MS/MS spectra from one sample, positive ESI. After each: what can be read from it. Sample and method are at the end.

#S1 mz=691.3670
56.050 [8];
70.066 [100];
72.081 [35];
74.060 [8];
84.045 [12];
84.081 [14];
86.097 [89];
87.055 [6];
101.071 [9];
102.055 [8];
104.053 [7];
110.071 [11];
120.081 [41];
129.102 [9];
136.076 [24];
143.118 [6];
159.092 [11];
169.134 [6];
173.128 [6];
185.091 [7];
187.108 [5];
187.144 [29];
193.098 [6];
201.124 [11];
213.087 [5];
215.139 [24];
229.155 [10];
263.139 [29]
Low-mass fragments fit 159.092 C10H11N2+, 136.076 C8H10NO+, 102.055 C4H8NO2+, 101.071 C4H9N2O+, 87.055 C3H7N2O+, 86.097 C5H12N+, 84.081 C5H10N+, 84.045 C4H6NO+, 74.060 C3H8NO+, 72.081 C4H10N+, 70.066 C4H8N+, 56.050 C3H6N+. Often a marker: 136.076 (tyrosine immonium), 86.097 (leucine or isoleucine immonium), 70.066 (proline immonium); isomers are possible. RT 172 s.

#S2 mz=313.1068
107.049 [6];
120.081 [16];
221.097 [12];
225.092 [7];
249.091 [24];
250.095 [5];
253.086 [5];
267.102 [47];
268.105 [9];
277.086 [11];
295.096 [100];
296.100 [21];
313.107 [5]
Losses from the precursor: H2O to 295.096, 2 H2O to 277.086, CH2O2 to 267.102, CH2O2 + H2O to 249.091. Tentative formulas, best first: C10H21N2O7S+ (score 0.15, explains 77%). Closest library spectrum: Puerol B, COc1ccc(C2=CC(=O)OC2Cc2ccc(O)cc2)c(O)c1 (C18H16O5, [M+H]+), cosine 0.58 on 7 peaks; too weak to name it. RT 173 s.

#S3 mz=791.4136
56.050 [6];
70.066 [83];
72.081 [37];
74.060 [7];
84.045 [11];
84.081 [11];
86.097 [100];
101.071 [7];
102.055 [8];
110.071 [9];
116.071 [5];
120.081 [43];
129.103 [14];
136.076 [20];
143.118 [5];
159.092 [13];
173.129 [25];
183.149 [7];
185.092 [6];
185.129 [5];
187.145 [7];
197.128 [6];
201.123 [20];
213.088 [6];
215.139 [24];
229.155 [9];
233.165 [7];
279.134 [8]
Low-mass fragments fit 159.092 C10H11N2+, 116.071 C5H10NO2+, 110.071 C5H8N3+, 102.055 C4H8NO2+, 101.071 C4H9N2O+, 86.097 C5H12N+, 84.081 C5H10N+, 84.045 C4H6NO+, 74.060 C3H8NO+, 72.081 C4H10N+, 70.066 C4H8N+, 56.050 C3H6N+. Often a marker: 86.097 (leucine or isoleucine immonium), 70.066 (proline immonium); isomers are possible. RT 176 s.

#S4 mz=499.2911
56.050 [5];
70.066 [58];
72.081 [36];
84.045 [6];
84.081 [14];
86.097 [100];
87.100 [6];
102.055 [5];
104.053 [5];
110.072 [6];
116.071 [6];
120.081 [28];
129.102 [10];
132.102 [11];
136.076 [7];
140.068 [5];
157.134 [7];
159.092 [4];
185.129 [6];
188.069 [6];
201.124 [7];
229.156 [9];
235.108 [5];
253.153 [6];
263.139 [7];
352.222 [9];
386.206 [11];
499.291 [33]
Low-mass fragments fit 157.134 C8H17N2O+, 136.076 C8H10NO+, 116.071 C5H10NO2+, 86.097 C5H12N+, 84.081 C5H10N+, 84.045 C4H6NO+, 72.081 C4H10N+, 70.066 C4H8N+, 56.050 C3H6N+. Often a marker: 86.097 (leucine or isoleucine immonium), 70.066 (proline immonium); isomers are possible. RT 175 s.

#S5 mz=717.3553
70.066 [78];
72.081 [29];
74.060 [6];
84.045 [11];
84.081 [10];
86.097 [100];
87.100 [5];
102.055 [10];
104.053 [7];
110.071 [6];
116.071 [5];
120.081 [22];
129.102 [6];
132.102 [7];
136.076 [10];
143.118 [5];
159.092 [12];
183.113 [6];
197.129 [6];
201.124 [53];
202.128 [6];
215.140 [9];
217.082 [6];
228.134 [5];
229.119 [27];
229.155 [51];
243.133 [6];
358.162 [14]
Low-mass fragments fit 159.092 C10H11N2+, 136.076 C8H10NO+, 132.102 C6H14NO2+, 102.055 C4H8NO2+, 86.097 C5H12N+, 84.081 C5H10N+, 84.045 C4H6NO+, 74.060 C3H8NO+, 72.081 C4H10N+, 70.066 C4H8N+. Often a marker: 86.097 (leucine or isoleucine immonium), 70.066 (proline immonium); isomers are possible. RT 173 s.

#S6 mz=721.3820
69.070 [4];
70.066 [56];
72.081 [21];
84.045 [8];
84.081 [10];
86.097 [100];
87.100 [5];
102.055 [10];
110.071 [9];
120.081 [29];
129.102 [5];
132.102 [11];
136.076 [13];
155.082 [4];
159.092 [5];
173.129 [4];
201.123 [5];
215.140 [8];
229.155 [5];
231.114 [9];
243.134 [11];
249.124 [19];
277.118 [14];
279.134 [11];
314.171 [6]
Low-mass fragments fit 159.092 C10H11N2+, 136.076 C8H10NO+, 102.055 C4H8NO2+, 86.097 C5H12N+, 84.081 C5H10N+, 84.045 C4H6NO+, 72.081 C4H10N+, 70.066 C4H8N+. Often a marker: 86.097 (leucine or isoleucine immonium), 70.066 (proline immonium); isomers are possible. RT 169 s.

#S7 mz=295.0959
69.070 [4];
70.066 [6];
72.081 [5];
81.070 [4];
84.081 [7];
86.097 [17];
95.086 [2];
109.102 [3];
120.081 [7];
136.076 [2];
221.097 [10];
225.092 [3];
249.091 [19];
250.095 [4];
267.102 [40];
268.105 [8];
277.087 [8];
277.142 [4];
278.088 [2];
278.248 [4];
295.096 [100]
Losses from the precursor: H2O to 277.087, CO to 267.102, CH2O2 to 249.091. Tentative formulas, best first: C13H16ClN4O2+ (score 0.72, explains 80%); C10H19N2O6S+ (score 0.25, explains 77%). Top candidate: [M+H]+ of C13H15ClN4O2. If C13H16ClN4O2+: main product ions: 277.087 C13H14ClN4O+, 267.102 C12H16ClN4O+, 249.091 C12H14ClN4+, 136.076 C8H10NO+, 109.102 C8H13+, 95.086 C7H11+, 86.097 C5H12N+, 84.081 C5H10N+, 81.070 C6H9+, 72.081 C4H10N+, 70.066 C4H8N+, 69.070 C5H9+. RT 174 s.

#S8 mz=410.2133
56.050 [15] [C3H6N+];
70.066 [97] [C4H8N+];
72.081 [23] [C4H10N+];
84.081 [12] [C5H10N+];
85.040 [16] [C3H5N2O+];
86.097 [100] [C5H12N+];
104.053 [51] [C4H10NS+];
120.081 [89];
130.065 [11] [C9H8N+];
132.081 [51] [C9H10N+];
132.102 [17] [C6H14NO2+];
159.092 [14] [C10H11N2+];
166.086 [17] [C9H12NO2+];
172.116 [38] [C9H18NS+];
187.087 [33] [C11H11N2O+];
203.118 [32] [C12H15N2O+];
206.100 [11] [C12H16NS+];
216.114 [40] [C12H14N3O+ (loss of C8H18O3S)];
217.137 [84] [C10H21N2OS+ (loss of C10H11NO3)];
218.140 [9];
244.109 [30] [C13H14N3O2+ (loss of C7H18O2S)];
245.133 [22];
251.121 [39] [C13H19N2OS+ (loss of C7H13NO3)];
263.139 [31] [C14H19N2O3+ (loss of C6H13NOS)];
279.115 [9] [C14H19N2O2S+ (loss of C6H13NO2)];
279.170 [16] [C15H23N2O3+ (loss of C5H9NOS)];
281.184 [8];
357.181 [16]
Tentatively Met-Leu-Phe acetate salt, CSCCC(N)C(=O)NC(CC(C)C)C(=O)NC(Cc1ccccc1)C(=O)O or a related isomer (C20H31N3O4S, [M+H]+). RT 168 s.

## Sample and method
Organism or sample type: Mus musculus
MS platform: Q Exactive
Preparation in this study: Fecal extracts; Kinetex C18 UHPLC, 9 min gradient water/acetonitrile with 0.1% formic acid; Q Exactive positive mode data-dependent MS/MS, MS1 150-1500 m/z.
Material: feces
Method: C18 UHPLC, Q Exactive, positive mode
Strain: C57BL/6N
Study: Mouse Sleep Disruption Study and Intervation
